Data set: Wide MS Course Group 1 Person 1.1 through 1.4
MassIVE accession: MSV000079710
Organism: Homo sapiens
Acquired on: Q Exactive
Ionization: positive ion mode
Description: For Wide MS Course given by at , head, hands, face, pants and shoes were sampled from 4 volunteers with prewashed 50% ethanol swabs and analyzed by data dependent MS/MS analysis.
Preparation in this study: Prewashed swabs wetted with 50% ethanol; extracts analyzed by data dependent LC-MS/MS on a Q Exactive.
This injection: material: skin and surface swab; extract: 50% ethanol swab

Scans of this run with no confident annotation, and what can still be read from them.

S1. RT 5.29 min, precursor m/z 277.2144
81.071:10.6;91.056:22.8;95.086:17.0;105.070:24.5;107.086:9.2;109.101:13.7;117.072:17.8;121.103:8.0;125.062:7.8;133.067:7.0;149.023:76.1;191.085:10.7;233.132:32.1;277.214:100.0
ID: Composition C16H30NaO2+; not identified further. Another ion of the same compound would help confirm this.

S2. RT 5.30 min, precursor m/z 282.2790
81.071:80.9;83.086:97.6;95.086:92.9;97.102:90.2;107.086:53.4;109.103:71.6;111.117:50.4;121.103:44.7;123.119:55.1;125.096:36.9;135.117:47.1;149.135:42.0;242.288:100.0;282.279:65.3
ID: Composition C18H36NO+; not identified further. A better scan would help confirm this.

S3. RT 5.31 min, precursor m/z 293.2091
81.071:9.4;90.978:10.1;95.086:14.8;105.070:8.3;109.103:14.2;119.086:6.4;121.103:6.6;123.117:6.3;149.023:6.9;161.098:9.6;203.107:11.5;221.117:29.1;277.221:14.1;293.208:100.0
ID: Best ion formula, uncertain: C16H30NaO3+. Another ion of the same compound would help confirm this.

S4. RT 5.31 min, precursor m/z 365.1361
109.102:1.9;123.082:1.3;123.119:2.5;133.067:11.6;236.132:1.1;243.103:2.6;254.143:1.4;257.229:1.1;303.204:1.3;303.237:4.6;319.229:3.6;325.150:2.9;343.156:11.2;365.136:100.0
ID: Best ion formula, uncertain: C20H22NaO5+. A better scan would help confirm this.

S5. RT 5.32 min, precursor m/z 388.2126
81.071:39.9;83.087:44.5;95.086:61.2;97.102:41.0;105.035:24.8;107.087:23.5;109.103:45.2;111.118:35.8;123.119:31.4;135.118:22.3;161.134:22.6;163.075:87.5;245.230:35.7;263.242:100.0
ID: Composition C22H30NO5+; not identified further. A better scan would help confirm this.

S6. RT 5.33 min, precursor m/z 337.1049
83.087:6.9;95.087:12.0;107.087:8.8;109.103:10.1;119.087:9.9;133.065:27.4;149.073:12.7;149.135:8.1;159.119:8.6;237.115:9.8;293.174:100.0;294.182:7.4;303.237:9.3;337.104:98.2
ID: Best ion formula, uncertain: C18H18NaO5+.

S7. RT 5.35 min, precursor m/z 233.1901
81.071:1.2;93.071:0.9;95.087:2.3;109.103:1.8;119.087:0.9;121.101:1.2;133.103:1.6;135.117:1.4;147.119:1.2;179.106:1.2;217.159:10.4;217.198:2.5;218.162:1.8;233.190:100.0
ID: Composition C16H25O+; not identified further. A better scan would help confirm this.
Annotated peaks: 81.071 C6H9+; 121.101 C9H13+; 135.117 C10H15+; 217.159 C15H21O+; 233.190 C16H25O+ precursor

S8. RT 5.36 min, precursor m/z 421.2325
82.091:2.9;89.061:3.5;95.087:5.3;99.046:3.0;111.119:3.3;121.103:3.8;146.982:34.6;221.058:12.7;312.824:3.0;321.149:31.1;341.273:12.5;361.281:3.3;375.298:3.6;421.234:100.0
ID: [M+Na]+ of C18H39O7P: Tri(butoxyethyl)phosphate, CCCCOCCOP(=O)(OCCOCCCC)OCCOCCCC, or an isomer much like it.

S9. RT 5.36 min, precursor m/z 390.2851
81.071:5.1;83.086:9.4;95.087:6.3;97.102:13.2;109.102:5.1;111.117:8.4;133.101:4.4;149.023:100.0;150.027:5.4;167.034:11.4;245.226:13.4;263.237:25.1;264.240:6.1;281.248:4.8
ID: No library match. No confident formula. Fragments with one fitting formula: 111.117 C8H15+, 109.102 C8H13+, 97.102 C7H13+, 83.086 C6H11+, 81.071 C6H9+.

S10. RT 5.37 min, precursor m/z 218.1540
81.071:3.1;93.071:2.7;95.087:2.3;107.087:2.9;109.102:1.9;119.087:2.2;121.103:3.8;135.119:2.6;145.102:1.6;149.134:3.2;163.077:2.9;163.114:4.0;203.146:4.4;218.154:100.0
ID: Best ion formula, uncertain: C14H20NO+.

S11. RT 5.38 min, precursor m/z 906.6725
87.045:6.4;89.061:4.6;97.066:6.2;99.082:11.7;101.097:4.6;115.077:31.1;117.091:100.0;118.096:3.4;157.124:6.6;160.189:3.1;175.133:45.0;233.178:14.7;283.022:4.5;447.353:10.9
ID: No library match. No confident formula. Fragments with one fitting formula: 117.091 C6H13O2+, 97.066 C6H9O+.

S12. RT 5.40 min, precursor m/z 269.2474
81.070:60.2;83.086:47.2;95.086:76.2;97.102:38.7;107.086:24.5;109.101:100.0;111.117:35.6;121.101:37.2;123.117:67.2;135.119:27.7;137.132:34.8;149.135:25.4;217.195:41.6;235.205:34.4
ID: C17H33O2+; most likely C17H32O2 as [M+H]+. No structure assigned.
Annotated peaks: 81.070 C6H9+; 83.086 C6H11+; 95.086 C7H11+; 97.102 C7H13+; 107.086 C8H11+; 109.101 C8H13+; 111.117 C8H15+; 121.101 C9H13+; 123.117 C9H15+; 137.132 C10H17+; 217.195 C16H25+; 235.205 C16H27O+

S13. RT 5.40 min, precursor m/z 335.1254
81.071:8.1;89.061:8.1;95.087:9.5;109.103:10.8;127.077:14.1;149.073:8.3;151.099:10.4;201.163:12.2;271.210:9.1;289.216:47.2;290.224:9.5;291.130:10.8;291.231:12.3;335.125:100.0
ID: Composition C19H20NaO4+; not identified further. Another ion of the same compound would help confirm this.

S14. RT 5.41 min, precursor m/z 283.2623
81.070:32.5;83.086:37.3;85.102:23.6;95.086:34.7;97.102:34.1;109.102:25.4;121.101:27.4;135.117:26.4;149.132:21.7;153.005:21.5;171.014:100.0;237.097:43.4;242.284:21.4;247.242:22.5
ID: Composition C18H35O2+; not identified further.
Annotated peaks: 81.070 C6H9+; 83.086 C6H11+; 85.102 C6H13+; 95.086 C7H11+; 97.102 C7H13+; 109.102 C8H13+; 121.101 C9H13+; 135.117 C10H15+; 149.132 C11H17+; 247.242 C18H31+

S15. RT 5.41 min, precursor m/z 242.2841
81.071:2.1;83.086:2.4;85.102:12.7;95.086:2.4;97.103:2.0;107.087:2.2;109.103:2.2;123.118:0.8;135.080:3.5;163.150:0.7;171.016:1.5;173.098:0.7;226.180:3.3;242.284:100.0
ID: Composition C16H36N+; not identified further. A better scan would help confirm this.
